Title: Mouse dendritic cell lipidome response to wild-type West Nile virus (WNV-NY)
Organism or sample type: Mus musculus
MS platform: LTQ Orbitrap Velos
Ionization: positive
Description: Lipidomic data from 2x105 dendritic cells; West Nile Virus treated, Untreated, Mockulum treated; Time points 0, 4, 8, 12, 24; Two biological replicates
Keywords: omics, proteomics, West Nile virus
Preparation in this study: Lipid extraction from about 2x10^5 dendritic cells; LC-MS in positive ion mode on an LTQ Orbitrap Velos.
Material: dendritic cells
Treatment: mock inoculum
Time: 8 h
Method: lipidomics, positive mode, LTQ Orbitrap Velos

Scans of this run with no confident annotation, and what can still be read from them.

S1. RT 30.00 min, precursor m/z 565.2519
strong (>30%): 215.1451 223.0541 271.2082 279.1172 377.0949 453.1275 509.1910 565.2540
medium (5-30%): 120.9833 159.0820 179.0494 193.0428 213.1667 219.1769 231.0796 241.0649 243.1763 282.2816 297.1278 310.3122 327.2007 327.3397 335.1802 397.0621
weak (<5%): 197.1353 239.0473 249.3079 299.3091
Best ion formula, uncertain: C29H43O7P2+.
Peak formulas, by exact mass: 159.0820: C11H11O+ | 197.1353: C15H17+ | 213.1667: C16H21+ | 215.1451: C15H19O+ | 219.1769: C15H23O+ | 231.0796: C10H16O4P+ | 243.1763: C17H23O+ | 271.2082: C19H27O+ | 377.0949: C15H23O7P2+ | 397.0621: C17H19O7P2+ | 453.1275: C21H27O7P2+ | 509.1910: C25H35O7P2+ (loss of C4H8) | 565.2540: C29H43O7P2+ (precursor)

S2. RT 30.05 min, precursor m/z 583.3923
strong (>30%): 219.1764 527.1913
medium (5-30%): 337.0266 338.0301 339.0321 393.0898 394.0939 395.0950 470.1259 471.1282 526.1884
Best ion formula, uncertain: C33H51N4O5+. Another ion of the same compound would help confirm this.

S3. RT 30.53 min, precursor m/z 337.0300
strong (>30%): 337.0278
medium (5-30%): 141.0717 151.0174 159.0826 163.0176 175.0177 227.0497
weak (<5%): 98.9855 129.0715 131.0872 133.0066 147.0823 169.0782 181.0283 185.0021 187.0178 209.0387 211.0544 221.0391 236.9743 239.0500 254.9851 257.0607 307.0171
Fragments with one fitting formula: 131.0872 C10H11+, 129.0715 C10H9+.

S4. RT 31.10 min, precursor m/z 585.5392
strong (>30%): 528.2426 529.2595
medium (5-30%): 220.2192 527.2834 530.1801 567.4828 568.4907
Best ion formula, uncertain: C36H70N2NaO2+. Another ion of the same compound would help confirm this. Some main peaks are unassigned, so the spectrum may be mixed.

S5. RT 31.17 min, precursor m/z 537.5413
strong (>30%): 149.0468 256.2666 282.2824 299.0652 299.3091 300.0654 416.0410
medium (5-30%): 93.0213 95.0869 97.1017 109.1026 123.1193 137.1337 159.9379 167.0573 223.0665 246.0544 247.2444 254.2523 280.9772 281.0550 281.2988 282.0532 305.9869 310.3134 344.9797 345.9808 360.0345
Fragments with one fitting formula: 123.1193 C9H15+, 109.1026 C8H13+, 97.1017 C7H13+, 95.0869 C7H11+.

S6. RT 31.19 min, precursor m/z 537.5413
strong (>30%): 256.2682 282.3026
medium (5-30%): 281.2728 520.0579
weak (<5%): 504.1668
Best ion formula, uncertain: C34H69N2O2+.

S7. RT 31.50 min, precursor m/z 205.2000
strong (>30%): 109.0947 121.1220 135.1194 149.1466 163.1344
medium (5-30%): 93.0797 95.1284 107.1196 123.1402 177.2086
Unknown.

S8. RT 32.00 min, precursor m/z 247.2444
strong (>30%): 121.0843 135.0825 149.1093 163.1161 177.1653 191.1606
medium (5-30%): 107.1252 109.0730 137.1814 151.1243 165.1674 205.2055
The ion is C18H31+. A better scan would help confirm this. Some main peaks are unassigned, so the spectrum may be mixed.

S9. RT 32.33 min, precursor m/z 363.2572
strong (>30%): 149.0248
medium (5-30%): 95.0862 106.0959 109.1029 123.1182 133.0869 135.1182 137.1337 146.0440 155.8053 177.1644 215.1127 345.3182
Fragments with one fitting formula: 109.1029 C8H13+. Ranked ion formulas (unconfirmed): C22H35O4+, score 0.46.

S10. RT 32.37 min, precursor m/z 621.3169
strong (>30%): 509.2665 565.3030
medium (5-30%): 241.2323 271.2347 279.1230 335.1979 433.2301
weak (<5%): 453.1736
The ion is C33H51O7P2+. A better scan would help confirm this. Some main peaks are unassigned, so the spectrum may be mixed.

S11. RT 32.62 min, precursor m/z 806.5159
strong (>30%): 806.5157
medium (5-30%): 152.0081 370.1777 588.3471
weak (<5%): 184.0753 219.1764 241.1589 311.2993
[M+Na]+ of C48H69N3O6; a weak lead is CC(C)Cc1cc(Cn2c(=O)n(Cc3cc(CC(C)C)c(O)c(C(C)(C)C)c3)c(=O)n(Cc3cc(CC(C)C)c(O)c(C(C)(C)C)c3)c2=O)cc(C(C)(C)C)c1O or something close to it. Likely class: Benzene and substituted derivatives.
Peak formulas, by exact mass: 152.0081: C3H3N3NaO3+ | 311.2993: C20H39O2+ | 806.5157: C48H69N3NaO6+ (precursor)
Structure candidates for C48H69N3O6 [M+Na]+, most likely first: Irganox 3114, CC(C)(C)c1cc(Cn2c(=O)n(Cc3cc(C(C)(C)C)c(O)c(C(C)(C)C)c3)c(=O)n(Cc3cc(C(C)(C)C)c(O)c(C(C)(C)C)c3)c2=O)cc(C(C)(C)C)c1O, p=30% | CC(C)Cc1cc(Cn2c(=O)n(Cc3cc(CC(C)C)c(O)c(C(C)(C)C)c3)c(=O)n(Cc3cc(CC(C)C)c(O)c(C(C)(C)C)c3)c2=O)cc(C(C)(C)C)c1O, p=3% | other, p=67%

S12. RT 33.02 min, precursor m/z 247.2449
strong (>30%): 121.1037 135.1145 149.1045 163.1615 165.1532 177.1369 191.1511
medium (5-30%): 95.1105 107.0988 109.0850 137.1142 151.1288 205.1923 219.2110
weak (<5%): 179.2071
The ion is C18H31+. A better scan would help confirm this. Some main peaks are unassigned, so the spectrum may be mixed.

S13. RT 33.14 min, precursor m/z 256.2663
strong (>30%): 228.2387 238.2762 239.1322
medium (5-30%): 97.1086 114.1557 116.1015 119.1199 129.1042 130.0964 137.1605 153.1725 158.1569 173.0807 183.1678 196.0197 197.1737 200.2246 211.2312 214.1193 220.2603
Fragments with one fitting formula: 158.1569 C9H20NO+.

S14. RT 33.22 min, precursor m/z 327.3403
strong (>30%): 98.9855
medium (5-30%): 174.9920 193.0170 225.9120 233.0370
The ion is C20H43N2O+. A better scan would help confirm this.

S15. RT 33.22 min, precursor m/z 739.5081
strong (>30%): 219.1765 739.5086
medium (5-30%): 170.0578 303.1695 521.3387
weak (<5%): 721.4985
Ranked ion formulas (unconfirmed): C40H72N2O8P+, score 0.23.

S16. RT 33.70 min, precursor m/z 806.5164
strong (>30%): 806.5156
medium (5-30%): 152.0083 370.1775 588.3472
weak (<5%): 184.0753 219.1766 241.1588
[M+Na]+ of C48H69N3O6; a weak lead is CC(C)Cc1cc(Cn2c(=O)n(Cc3cc(CC(C)C)c(O)c(C(C)(C)C)c3)c(=O)n(Cc3cc(CC(C)C)c(O)c(C(C)(C)C)c3)c2=O)cc(C(C)(C)C)c1O or something close to it. Likely class: Benzene and substituted derivatives.
Peak formulas, by exact mass: 152.0083: C3H3N3NaO3+ | 219.1766: C15H23O+ | 806.5156: C48H69N3NaO6+ (precursor)
Structure candidates for C48H69N3O6 [M+Na]+, most likely first: Irganox 3114, CC(C)(C)c1cc(Cn2c(=O)n(Cc3cc(C(C)(C)C)c(O)c(C(C)(C)C)c3)c(=O)n(Cc3cc(C(C)(C)C)c(O)c(C(C)(C)C)c3)c2=O)cc(C(C)(C)C)c1O, p=30% | CC(C)Cc1cc(Cn2c(=O)n(Cc3cc(CC(C)C)c(O)c(C(C)(C)C)c3)c(=O)n(Cc3cc(CC(C)C)c(O)c(C(C)(C)C)c3)c2=O)cc(C(C)(C)C)c1O, p=3% | other, p=67%

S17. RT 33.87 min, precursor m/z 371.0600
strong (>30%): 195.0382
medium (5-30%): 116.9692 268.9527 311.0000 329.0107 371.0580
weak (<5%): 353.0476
Ranked ion formulas (unconfirmed): C10H15N2O13+, score 0.29.

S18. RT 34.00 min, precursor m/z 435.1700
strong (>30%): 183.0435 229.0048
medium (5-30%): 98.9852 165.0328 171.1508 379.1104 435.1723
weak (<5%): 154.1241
Ion C19H33O7P2+, likely [M+H]+ of C19H32O7P2; structure open.
Peak formulas, by exact mass: 98.9852: H4O4P+ | 165.0328: C5H10O4P+ | 229.0048: C5H11O6P2+ | 379.1104: C15H25O7P2+ (loss of C4H8) | 435.1723: C19H33O7P2+ (precursor)
Structure candidates for C19H32O7P2 [M+H]+, most likely first: CC(C)(C)c1ccc(OP2OCC(CO)(COP(O)O)CO2)c(C(C)(C)C)c1 (in silico), p=18% | other, p=82%

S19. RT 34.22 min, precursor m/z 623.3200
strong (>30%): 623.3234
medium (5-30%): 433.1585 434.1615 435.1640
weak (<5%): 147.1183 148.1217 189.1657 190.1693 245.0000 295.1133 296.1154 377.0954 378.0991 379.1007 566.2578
Best ion formula, uncertain: C33H51O7P2+. What was isolated is the M+2 isotope of that ion.
